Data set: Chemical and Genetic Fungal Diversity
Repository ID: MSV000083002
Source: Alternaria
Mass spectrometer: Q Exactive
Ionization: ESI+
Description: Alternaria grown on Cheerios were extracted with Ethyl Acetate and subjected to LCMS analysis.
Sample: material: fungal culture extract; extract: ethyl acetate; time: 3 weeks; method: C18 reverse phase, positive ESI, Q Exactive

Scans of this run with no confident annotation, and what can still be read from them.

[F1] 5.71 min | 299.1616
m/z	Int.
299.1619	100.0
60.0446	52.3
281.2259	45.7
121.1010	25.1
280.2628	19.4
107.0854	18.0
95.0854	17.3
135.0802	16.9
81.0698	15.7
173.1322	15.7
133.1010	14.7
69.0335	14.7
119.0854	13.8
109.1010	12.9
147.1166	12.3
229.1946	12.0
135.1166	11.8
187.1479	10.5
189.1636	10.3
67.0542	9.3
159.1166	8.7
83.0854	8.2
Composition C17H24NaO3+; not identified further. Another ion of the same compound would help confirm this. (p = 0.97)

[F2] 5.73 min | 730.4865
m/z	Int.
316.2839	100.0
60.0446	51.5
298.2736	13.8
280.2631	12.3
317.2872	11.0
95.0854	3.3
Small ions: 60.0446 C2H6NO+. Formula candidates: C42H68NO9+, score 0.33. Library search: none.

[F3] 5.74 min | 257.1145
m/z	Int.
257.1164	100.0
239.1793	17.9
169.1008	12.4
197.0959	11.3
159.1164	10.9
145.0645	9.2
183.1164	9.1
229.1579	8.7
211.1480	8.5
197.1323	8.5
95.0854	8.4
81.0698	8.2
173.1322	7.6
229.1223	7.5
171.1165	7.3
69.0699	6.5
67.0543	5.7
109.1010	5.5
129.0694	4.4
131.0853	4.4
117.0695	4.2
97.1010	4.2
Small ions: 159.1164 C12H15+, 95.0854 C7H11+, 81.0698 C6H9+. Formula: undetermined. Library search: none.

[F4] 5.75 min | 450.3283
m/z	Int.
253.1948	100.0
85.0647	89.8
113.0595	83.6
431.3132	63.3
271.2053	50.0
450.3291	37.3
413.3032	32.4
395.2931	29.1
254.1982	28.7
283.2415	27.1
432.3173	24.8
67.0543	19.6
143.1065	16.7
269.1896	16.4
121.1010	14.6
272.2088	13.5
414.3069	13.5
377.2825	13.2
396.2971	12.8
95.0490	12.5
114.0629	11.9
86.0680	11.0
Tentative composition C27H45O5+. The selected precursor is its M+1 isotope peak. (p = 0.66)

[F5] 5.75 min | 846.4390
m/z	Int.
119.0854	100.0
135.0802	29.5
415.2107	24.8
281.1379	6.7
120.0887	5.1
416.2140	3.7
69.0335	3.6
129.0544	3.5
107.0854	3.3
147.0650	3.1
Tentatively Dimethyldibenzylidene sorbitol, Cc1ccc(C2OC3COC(c4ccc(C)c(C)c4)OC3C(C(O)CO)O2)cc1C or a related isomer (C24H30O6, [2M+NH4]+). Another ion of the same compound would help confirm this. (p = 0.64)

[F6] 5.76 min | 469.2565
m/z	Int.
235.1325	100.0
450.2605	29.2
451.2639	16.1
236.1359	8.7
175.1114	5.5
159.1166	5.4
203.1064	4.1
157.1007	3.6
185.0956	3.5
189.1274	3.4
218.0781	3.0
Peaks explained: 235.1325 C14H19O3+, 203.1064 C13H15O2+, 175.1114 C12H15O+, 159.1166 C12H15+. Tentative composition C28H37O6+. (p = 0.56)

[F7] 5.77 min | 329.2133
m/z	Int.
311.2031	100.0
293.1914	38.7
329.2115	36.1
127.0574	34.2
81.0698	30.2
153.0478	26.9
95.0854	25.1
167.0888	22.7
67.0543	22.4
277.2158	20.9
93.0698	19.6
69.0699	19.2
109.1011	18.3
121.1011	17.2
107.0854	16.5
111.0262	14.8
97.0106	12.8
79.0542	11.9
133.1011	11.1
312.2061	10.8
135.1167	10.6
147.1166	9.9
Precursor loses H2O to 311.2031, 2 H2O to 293.1914. Tentative composition C18H33O3S+. (p = 0.76)

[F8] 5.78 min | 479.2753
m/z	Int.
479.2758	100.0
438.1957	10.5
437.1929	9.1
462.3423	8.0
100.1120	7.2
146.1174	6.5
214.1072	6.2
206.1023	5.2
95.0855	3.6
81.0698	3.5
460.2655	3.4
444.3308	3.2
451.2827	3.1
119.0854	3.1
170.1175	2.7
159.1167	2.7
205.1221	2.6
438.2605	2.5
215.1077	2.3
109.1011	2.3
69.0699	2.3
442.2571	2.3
Tentative composition C28H40NaO5+. Another ion of the same compound would help confirm this.

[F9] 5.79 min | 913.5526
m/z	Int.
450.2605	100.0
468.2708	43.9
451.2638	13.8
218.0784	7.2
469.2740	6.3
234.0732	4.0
Tentative composition C52H78N2NaO10+. (p = 0.83)

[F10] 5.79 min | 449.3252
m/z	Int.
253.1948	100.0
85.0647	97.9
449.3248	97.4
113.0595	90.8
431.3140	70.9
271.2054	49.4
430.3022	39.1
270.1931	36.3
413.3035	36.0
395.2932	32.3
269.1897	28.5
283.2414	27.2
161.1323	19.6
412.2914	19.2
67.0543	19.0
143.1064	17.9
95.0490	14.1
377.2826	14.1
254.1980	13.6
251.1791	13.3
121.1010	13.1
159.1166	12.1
Precursor loses H2O to 431.3140, 2 H2O to 413.3035, 3 H2O to 395.2932. Tentative composition C27H45O5+. (p = 0.59)

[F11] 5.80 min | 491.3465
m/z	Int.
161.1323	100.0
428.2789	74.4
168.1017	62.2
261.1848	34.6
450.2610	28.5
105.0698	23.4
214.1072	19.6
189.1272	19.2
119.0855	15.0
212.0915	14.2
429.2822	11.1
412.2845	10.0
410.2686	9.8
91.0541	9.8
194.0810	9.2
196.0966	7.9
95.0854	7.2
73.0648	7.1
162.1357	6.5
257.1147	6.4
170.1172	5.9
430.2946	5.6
Tentative composition C28H47N2O5+. (p = 0.77)

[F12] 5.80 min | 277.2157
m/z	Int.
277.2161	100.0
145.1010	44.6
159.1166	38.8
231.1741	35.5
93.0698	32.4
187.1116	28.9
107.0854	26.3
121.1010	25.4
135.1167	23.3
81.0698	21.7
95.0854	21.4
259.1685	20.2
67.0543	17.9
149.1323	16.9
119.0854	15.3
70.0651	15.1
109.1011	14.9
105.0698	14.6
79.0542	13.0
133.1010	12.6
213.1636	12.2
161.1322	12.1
Precursor loses C2H6O to 231.1741. Small ions: 159.1166 C12H15+, 145.1010 C11H13+, 93.0698 C7H9+. Formula: undetermined. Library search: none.

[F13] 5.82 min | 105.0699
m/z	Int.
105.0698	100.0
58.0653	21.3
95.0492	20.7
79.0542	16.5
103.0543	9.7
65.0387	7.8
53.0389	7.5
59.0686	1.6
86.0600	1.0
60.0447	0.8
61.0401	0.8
Assigned ions: 79.0542 C6H7+, 65.0387 C5H5+. Composition C8H9+; not identified further.

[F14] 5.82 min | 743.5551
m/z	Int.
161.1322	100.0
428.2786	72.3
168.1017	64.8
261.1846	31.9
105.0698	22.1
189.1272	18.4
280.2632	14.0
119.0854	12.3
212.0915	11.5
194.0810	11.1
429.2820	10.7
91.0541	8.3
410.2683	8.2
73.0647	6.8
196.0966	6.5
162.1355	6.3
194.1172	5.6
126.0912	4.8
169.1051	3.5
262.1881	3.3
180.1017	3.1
Small ions: 161.1322 C12H17+, 119.0854 C9H11+, 105.0698 C8H9+. Formula candidates: C44H75N2O7+, score 0.27. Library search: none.

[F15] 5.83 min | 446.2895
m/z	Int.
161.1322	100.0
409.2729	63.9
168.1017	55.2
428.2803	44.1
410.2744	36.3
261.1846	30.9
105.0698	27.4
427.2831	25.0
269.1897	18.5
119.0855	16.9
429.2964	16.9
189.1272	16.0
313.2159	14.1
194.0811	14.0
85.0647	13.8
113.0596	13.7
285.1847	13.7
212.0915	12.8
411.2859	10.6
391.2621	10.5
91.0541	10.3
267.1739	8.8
Precursor loses H2O to 428.2803. Ion C26H40NO5+, likely [M+H]+ of C26H39NO5; structure open. This scan alone may not settle the call. (p = 0.91)

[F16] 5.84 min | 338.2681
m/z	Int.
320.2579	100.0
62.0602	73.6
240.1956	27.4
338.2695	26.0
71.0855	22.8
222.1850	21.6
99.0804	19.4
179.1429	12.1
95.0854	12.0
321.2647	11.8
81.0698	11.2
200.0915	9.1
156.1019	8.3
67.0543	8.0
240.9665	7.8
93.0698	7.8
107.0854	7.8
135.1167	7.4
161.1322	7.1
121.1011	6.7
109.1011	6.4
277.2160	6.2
Precursor loses H2O to 320.2579. Probably NAE 18:3;O, C20H35NO3, as [M+H]+. (p = 0.82)

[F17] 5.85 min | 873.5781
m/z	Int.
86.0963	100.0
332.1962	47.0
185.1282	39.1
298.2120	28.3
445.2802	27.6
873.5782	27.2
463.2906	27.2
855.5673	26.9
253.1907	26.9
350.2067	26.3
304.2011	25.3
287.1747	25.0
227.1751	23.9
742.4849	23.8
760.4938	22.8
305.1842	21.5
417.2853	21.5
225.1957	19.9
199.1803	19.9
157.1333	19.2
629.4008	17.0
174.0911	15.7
Precursor loses H2O to 855.5673. Small ions: 157.1333 C8H17N2O+, 86.0963 C5H12N+. Possible markers: 86.0963 (leucine or isoleucine immonium). Formula: undetermined. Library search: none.

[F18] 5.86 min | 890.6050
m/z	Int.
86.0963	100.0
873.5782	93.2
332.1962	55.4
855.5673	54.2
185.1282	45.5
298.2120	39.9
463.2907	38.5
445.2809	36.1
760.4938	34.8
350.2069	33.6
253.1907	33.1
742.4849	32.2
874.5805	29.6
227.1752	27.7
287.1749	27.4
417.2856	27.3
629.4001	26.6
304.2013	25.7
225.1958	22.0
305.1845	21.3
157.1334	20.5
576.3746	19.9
Precursor loses NH3 to 873.5782, H2O + NH3 to 855.5673. Small ions: 157.1334 C8H17N2O+, 86.0963 C5H12N+. Possible markers: 86.0963 (leucine or isoleucine immonium). Formula: undetermined. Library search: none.

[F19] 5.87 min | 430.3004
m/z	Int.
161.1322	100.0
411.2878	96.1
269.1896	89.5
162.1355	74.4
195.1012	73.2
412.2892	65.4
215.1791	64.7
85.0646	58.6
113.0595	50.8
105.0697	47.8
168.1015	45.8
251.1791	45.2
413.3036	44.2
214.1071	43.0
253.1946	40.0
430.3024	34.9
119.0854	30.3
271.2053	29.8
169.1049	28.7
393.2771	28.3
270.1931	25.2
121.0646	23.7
Precursor loses H2O to 412.2892. Tentative composition C20H40N5O5+. This spectrum alone may not be enough to confirm it. (p = 0.55)

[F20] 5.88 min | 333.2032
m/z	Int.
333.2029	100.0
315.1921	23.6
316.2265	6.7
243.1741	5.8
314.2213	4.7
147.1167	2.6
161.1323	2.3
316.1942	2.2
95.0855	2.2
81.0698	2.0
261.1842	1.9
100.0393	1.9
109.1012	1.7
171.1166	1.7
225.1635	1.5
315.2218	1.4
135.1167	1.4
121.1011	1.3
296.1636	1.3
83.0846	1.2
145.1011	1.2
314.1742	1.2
Precursor loses H2O to 315.1921. Main product ions: 315.1921 C18H28NaO3+, 243.1741 C17H23O+, 161.1323 C12H17+, 147.1167 C11H15+, 95.0855 C7H11+, 81.0698 C6H9+. Ion C18H30NaO4+, likely [M+Na]+ of C18H30O4; structure open. (p = 0.71)

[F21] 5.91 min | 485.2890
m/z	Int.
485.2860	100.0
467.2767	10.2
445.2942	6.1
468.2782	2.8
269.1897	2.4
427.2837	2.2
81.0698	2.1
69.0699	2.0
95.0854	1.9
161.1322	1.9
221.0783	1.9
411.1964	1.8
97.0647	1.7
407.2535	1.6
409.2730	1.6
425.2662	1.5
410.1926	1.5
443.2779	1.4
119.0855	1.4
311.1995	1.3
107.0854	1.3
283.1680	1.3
Precursor loses C2H2O to 443.2779. Small ions: 95.0854 C7H11+, 81.0698 C6H9+, 69.0699 C5H9+. Formula: undetermined. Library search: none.

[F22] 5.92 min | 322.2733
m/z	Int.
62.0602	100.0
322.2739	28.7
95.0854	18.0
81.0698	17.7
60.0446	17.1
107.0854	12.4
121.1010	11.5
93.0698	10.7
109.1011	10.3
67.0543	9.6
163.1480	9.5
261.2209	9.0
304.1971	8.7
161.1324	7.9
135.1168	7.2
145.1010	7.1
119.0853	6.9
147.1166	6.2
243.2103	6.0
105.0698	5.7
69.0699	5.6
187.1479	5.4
Tentatively the lipid NAE 18:3 (C20H35NO2, [M+H]+). (p = 0.95)
